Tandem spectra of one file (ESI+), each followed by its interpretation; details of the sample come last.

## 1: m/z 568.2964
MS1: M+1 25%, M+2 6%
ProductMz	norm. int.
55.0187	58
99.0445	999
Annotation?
Likely formula C25H42O13 ([M+NH4]+, ion C25H46NO13+). Retention time: 1.2 min. Collision energy 35.
Peaks: 55.0187 C3H3O+; 99.0445 C5H7O2+

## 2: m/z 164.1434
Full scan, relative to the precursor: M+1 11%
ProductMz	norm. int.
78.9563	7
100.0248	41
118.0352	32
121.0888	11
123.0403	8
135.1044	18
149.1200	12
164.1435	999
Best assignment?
Tentative composition C11H18N+. Retention time: 1.2 min. Collision energy 35.

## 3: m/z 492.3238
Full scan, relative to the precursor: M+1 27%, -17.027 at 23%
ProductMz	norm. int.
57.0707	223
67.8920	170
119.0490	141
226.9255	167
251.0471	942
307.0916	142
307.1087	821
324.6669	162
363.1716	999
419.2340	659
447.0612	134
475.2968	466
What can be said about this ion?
Ion formula C28H47NO4P+; adduct and structure open. Retention time: 1.2 min. Collision energy 35.

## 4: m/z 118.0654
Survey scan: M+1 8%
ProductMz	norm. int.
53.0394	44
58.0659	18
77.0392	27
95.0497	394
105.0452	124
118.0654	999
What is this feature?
Tentative composition C8H8N+. Retention time: 1.2 min. Collision energy 35.

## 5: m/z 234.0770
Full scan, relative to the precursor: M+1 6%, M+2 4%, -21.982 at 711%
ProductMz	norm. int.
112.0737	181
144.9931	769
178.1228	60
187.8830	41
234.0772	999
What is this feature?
[M+Na]+ of C7H17NO4S; best candidate, uncertain: C[N+](C)(CCO)CCCS(=O)(=O)[O-]. Likely class: Organic sulfonic acids and derivatives. Retention time: 1.2 min. Collision energy 35.
Structure candidates for C7H17NO4S [M+Na]+, most likely first: C[N+](C)(CCO)CCCS(=O)(=O)[O-] 0.54; not listed 0.46
Peaks: 112.0737 C4H11NNaO+; 144.9931 C3H6NaO3S+; 234.0772 C7H17NNaO4S+ (precursor)

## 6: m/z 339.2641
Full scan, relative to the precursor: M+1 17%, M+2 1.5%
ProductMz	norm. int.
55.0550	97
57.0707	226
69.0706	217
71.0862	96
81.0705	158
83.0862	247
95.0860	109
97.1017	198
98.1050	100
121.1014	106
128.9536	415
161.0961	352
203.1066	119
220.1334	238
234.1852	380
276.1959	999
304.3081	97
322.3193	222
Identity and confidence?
Low-mass fragments fit 121.1014 C9H13+, 97.1017 C7H13+, 95.0860 C7H11+, 83.0862 C6H11+, 81.0705 C6H9+, 71.0862 C5H11+. Retention time: 1.3 min. Collision energy 35.

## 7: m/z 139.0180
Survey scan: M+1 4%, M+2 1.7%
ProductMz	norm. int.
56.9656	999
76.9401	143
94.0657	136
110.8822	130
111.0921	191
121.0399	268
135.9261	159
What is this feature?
Likely inorganic or metal-containing ion. Retention time: 1.3 min. Collision energy 35.

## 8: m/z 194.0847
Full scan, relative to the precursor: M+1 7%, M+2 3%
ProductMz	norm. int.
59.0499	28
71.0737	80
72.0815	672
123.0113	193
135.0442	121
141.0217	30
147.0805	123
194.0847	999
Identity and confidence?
Tentative composition C7H16NO3S+. Retention time: 1.3 min. Collision energy 35.
Peaks: 59.0499 C3H7O+; 72.0815 C4H10N+; 123.0113 C3H7O3S+; 194.0847 C7H16NO3S+ (precursor)

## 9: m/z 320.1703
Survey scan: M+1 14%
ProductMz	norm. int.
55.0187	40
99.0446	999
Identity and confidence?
Likely Tetraethylene glycol diacrylate, C=CC(=O)OCCOCCOCCOCCOC(=O)C=C (C14H22O7, [M+NH4]+). Retention time: 1.3 min. Collision energy 35.
Structure candidates for C14H22O7 [M+NH4]+, most likely first: Tetraethylene glycol diacrylate, C=CC(=O)OCCOCCOCCOCCOC(=O)C=C 0.74; not listed 0.26
Peaks: 55.0187 C3H3O+; 99.0446 C5H7O2+ (piece *CCOC(=O)C=C)

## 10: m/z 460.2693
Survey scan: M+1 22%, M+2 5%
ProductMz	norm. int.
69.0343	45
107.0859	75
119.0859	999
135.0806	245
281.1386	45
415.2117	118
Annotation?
Tentative composition C26H38NO6+. A better scan would help confirm this. Retention time: 1.3 min. Collision energy 35.
Peaks: 69.0343 C4H5O+; 107.0859 C8H11+; 119.0859 C9H11+; 135.0806 C9H11O+; 281.1386 C15H21O5+; 415.2117 C24H31O6+

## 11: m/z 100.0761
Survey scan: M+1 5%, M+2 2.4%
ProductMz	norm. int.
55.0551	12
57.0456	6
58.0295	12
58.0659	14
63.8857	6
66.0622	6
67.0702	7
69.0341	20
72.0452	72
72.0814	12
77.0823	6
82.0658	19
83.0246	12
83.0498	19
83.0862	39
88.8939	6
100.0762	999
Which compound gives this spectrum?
Likely formula C5H9NO ([M+H]+, ion C5H10NO+). Retention time: 1.3 min. Collision energy 35.
Structure candidates for C5H9NO [M+H]+, most likely first: Butyl isocyanate, CCCCN=C=O 0.16; 4-ethylazetidin-2-one, CCC1CC(=O)N1 0.07; not listed 0.77
Peaks: 55.0551 C4H7+; 58.0295 C2H4NO+; 58.0659 C3H8N+; 69.0341 C4H5O+; 72.0452 C3H6NO+; 72.0814 C4H10N+; 82.0658 C5H8N+; 83.0498 C5H7O+; 100.0762 C5H10NO+ (precursor)

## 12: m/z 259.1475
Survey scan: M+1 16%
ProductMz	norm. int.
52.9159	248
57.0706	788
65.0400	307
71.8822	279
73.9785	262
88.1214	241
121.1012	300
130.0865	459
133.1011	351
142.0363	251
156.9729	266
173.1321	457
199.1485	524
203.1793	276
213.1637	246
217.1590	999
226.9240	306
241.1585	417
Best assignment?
Low-mass fragments fit 130.0865 C6H12NO2+, 121.1012 C9H13+. Retention time: 1.3 min. Collision energy 35.

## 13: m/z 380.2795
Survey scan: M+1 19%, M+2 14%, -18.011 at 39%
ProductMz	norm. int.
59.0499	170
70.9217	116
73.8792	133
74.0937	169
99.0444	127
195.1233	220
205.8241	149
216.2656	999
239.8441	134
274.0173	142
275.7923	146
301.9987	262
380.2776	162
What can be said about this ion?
Tentative composition C22H38NO4+. Retention time: 1.3 min. Collision energy 35.

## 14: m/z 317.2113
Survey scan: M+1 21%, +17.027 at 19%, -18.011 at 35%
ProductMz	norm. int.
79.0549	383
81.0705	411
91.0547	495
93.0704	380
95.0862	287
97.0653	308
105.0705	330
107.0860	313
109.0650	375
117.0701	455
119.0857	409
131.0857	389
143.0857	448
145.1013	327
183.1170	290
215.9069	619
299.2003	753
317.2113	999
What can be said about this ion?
Ion formula C20H29O3+; adduct and structure open. Retention time: 1.4 min. Collision energy 35.
Peaks: 79.0549 C6H7+; 81.0705 C6H9+; 91.0547 C7H7+; 93.0704 C7H9+; 95.0862 C7H11+; 97.0653 C6H9O+; 105.0705 C8H9+; 107.0860 C8H11+; 109.0650 C7H9O+; 117.0701 C9H9+; 119.0857 C9H11+; 131.0857 C10H11+; 143.0857 C11H11+; 145.1013 C11H13+; 183.1170 C14H15+; 317.2113 C20H29O3+ (precursor)

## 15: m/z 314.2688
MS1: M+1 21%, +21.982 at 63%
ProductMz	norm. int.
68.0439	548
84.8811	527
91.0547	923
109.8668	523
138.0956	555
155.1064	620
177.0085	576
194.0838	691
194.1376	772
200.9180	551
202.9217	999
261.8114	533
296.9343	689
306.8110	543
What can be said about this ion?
Tentative composition C18H36NO3+. Much of the strong signal is not assigned to this ion. Retention time: 1.4 min. Collision energy 35.

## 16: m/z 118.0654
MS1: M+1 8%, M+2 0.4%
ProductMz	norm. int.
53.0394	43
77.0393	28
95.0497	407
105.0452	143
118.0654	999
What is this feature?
Tentative composition C8H8N+. Retention time: 1.4 min. Collision energy 35.

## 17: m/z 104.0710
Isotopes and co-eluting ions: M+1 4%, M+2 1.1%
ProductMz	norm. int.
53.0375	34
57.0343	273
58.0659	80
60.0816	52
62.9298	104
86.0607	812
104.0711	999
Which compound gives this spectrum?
Likely 3-aminoisobutanoic acid, CC(CN)C(=O)O (C4H9NO2, [M+H]+). Retention time: 1.4 min. Collision energy 35.
Structure candidates for C4H9NO2 [M+H]+, most likely first: 3-aminoisobutanoic acid, CC(CN)C(=O)O 0.79; not listed 0.21
Peaks: 57.0343 C3H5O+; 58.0659 C3H8N+; 60.0816 C3H10N+; 86.0607 C4H8NO+; 104.0711 C4H10NO2+ (precursor)

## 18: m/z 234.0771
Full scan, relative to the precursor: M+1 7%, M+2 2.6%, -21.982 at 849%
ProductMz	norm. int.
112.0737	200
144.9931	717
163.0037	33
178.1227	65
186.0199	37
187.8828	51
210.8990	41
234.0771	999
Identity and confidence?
[M+Na]+ of C7H17NO4S; best candidate, uncertain: C[N+](C)(CCO)CCCS(=O)(=O)[O-]. Likely class: Organic sulfonic acids and derivatives. Retention time: 1.4 min. Collision energy 35.
Structure candidates for C7H17NO4S [M+Na]+, most likely first: C[N+](C)(CCO)CCCS(=O)(=O)[O-] 0.54; not listed 0.46
Peaks: 112.0737 C4H11NNaO+; 144.9931 C3H6NaO3S+; 163.0037 C3H8NaO4S+; 234.0771 C7H17NNaO4S+ (precursor)

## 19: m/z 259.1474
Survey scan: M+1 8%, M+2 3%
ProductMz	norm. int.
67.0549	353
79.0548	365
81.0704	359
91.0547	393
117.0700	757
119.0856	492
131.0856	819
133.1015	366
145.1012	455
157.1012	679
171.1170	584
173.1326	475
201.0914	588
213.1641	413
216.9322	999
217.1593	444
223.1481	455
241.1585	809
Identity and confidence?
Low-mass fragments fit 171.1170 C13H15+, 145.1012 C11H13+, 133.1015 C10H13+, 131.0856 C10H11+, 119.0856 C9H11+, 117.0700 C9H9+, 91.0547 C7H7+, 81.0704 C6H9+, 79.0548 C6H7+, 67.0549 C5H7+. Retention time: 1.5 min. Collision energy 35.

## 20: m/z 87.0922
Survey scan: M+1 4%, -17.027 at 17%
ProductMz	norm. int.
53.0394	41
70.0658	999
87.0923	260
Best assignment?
Likely formula C4H10N2 ([M+H]+, ion C4H11N2+). Retention time: 1.5 min. Collision energy 35.
Peaks: 70.0658 C4H8N+; 87.0923 C4H11N2+ (precursor)

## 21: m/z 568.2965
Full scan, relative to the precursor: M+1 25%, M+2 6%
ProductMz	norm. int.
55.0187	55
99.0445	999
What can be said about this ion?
Likely formula C25H42O13 ([M+NH4]+, ion C25H46NO13+). Retention time: 1.6 min. Collision energy 35.
Peaks: 55.0187 C3H3O+; 99.0445 C5H7O2+

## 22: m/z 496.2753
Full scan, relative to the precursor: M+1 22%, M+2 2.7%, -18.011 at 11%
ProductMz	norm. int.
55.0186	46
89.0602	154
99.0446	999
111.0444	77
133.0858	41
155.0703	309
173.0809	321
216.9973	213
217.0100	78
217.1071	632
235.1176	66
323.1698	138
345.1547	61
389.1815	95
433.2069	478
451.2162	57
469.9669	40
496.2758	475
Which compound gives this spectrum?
Tentative composition C22H42NO11+. Retention time: 1.6 min. Collision energy 35.
Peaks: 55.0186 C3H3O+; 89.0602 C4H9O2+; 99.0446 C5H7O2+; 111.0444 C6H7O2+; 133.0858 C6H13O3+; 155.0703 C8H11O3+; 173.0809 C8H13O4+; 217.1071 C10H17O5+; 235.1176 C10H19O6+; 433.2069 C20H33O10+; 496.2758 C22H42NO11+ (precursor)

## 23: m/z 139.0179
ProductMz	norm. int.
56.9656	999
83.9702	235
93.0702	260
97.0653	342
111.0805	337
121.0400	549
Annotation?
No annotation. Retention time: 1.6 min. Collision energy 35.

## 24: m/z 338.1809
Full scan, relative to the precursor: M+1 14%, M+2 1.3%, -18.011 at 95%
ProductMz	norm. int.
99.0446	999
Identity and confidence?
[M+NH4]+ of C14H24O8; best candidate, uncertain: C=CC(=O)OCCOCCOCCOCCOCCC(=O)O. Retention time: 1.7 min. Collision energy 35.
Structure candidates for C14H24O8 [M+NH4]+, most likely first: C=CC(=O)OCCOCCOCCOCCOCCC(=O)O 0.67; C=C1C(=O)OCCOCCOCCOCCOCCOC1O (in silico) 0.03; not listed 0.30
Peaks: 99.0446 C5H7O2+

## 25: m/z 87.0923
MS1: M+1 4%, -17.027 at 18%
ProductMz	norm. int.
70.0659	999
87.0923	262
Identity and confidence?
Likely formula C4H10N2 ([M+H]+, ion C4H11N2+). Retention time: 1.7 min. Collision energy 35.
Structure candidates for C4H10N2 [M+H]+, most likely first: 2-methylprop-1-ene-1,1-diamine, CC(C)=C(N)N 0.11; 1-imino-2-methylpropan-2-amine, CC(C)(N)C=N 0.04; but-3-ene-1,1-diamine, C=CCC(N)N 0.04; 2-(methylideneamino)propan-2-amine, C=NC(C)(C)N 0.04; pyrrolidin-3-amine, NC1CCNC1 0.03; not listed 0.74
Peaks: 70.0659 C4H8N+; 87.0923 C4H11N2+ (precursor)

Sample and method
Mass spectrometer: Q Exactive
Study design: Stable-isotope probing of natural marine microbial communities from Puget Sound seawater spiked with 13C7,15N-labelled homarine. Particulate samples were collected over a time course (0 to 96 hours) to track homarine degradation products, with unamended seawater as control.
This injection: dose: 90 nM; setting: Puget Sound seawater, 8 m depth, summer; material: marine particulate matter on filter; treatment: 13C7,15N-labelled homarine; latitude and longitude as deposited: 48.15 N, 123.01 W; time: 12 hours; method: HILIC positive mode DDA
Study: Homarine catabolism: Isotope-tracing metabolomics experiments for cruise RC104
